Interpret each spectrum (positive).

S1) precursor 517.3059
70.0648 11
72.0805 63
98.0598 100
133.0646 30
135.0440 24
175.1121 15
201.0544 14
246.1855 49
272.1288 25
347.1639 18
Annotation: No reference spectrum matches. Formula candidates: C32H41N2O4+ (score 0.52, explains 91%). Assuming C32H41N2O4+: fragments: 347.1639 C23H23O3+, 246.1855 C16H24NO+, 201.0544 C12H9O3+, 175.1121 C12H15O+, 135.0440 C8H7O2+, 133.0646 C9H9O+, 98.0598 C5H8NO+, 72.0805 C4H10N+, 70.0648 C4H8N+. It comes off at 11.3 min.

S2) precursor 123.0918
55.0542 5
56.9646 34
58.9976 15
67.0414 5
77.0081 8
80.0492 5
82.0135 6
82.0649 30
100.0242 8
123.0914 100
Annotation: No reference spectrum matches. Formula: undetermined. Small ions: 82.0649 C5H8N+, 80.0492 C5H6N+, 55.0542 C4H7+. It comes off at 11.0 min.

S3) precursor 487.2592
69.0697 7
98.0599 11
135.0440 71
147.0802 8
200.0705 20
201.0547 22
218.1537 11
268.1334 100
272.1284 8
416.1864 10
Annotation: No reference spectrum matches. Formula candidates: C30H35N2O4+ (score 0.52, explains 97%). Top candidate: [M+H]+ of C30H34N2O4. Assuming C30H35N2O4+: fragment formulas: 416.1864 C26H26NO4+, 272.1284 C16H18NO3+, 268.1334 C17H18NO2+, 218.1537 C14H20NO+, 201.0547 C12H9O3+, 200.0705 C12H10NO2+, 147.0802 C10H11O+, 135.0440 C8H7O2+, 98.0599 C5H8NO+, 69.0697 C5H9+. It comes off at 11.4 min.

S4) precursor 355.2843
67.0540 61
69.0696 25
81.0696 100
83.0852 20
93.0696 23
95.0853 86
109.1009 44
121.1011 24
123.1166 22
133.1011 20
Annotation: C21H39O4+; most likely C21H38O4 as [M+H]+. No structure assigned. It comes off at 11.4 min.
Peaks: 133.1011: C10H13+ | 123.1166: C9H15+ | 121.1011: C9H13+ | 109.1009: C8H13+ | 95.0853: C7H11+ | 93.0696: C7H9+ | 83.0852: C6H11+ | 81.0696: C6H9+ | 69.0696: C5H9+ | 67.0540: C5H7+

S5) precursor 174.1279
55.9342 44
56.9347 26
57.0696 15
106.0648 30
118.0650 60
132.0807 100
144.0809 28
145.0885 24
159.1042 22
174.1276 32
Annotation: C12H16N+; most likely C12H15N as [M+H]+. No structure assigned. It comes off at 11.5 min.
Peaks: 174.1276: C12H16N+ precursor | 159.1042: C11H13N+• | 145.0885: C10H11N+• | 144.0809: C10H10N+ (C2H6 lost) | 132.0807: C9H10N+ (C3H6 lost) | 118.0650: C8H8N+ (C4H8 lost) | 106.0648: C7H8N+ (C5H8 lost) | 57.0696: C4H9+
Possible structures for C12H15N [M+H]+ (probability): 2,2,4-Trimethyl-1,2-dihydroquinoline, CC1=CC(C)(C)Nc2ccccc21, p=45% | 2,2,3-trimethyl-1H-quinoline, CC1=Cc2ccccc2NC1(C)C, p=6% | other, p=49%

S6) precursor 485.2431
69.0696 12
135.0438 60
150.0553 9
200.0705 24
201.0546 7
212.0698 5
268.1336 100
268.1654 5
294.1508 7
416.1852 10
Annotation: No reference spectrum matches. Formula candidates: C30H33N2O4+ (score 0.55, explains 85%); C22H37N4O6S+ (score 0.16, explains 91%). Top candidate: [M+H]+ of C30H32N2O4. Assuming C30H33N2O4+: main product ions: 416.1852 C26H26NO4+, 268.1336 C17H18NO2+, 212.0698 C13H10NO2+, 201.0546 C12H9O3+, 200.0705 C12H10NO2+, 150.0553 C8H8NO2+, 135.0438 C8H7O2+, 69.0696 C5H9+. It comes off at 11.6 min.

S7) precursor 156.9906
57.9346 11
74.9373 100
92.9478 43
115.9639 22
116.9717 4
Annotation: Likely inorganic or metal-containing ion. It comes off at 11.0 min.

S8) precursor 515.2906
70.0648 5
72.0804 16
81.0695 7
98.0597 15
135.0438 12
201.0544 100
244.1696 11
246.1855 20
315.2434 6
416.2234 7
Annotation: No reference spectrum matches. Formula candidates: C32H39N2O4+ (score 0.58, explains 97%). Assuming C32H39N2O4+: assigned ions: 315.2434 C20H31N2O+, 246.1855 C16H24NO+, 244.1696 C16H22NO+, 201.0544 C12H9O3+, 135.0438 C8H7O2+, 98.0597 C5H8NO+, 81.0695 C6H9+, 72.0804 C4H10N+, 70.0648 C4H8N+. It comes off at 10.8 min.

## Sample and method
Organism: Piper
Mass spectrometer: Orbitrap ID-X
Preparation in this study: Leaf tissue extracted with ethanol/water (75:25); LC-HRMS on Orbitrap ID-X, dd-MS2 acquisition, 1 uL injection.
Sample: extract: ethanol/water 75:25; method: LC-HRMS Orbitrap ID-X, dd-MS2, 1 uL injection; material: leaf
Study: Piper Plants LC-HRMS Screening
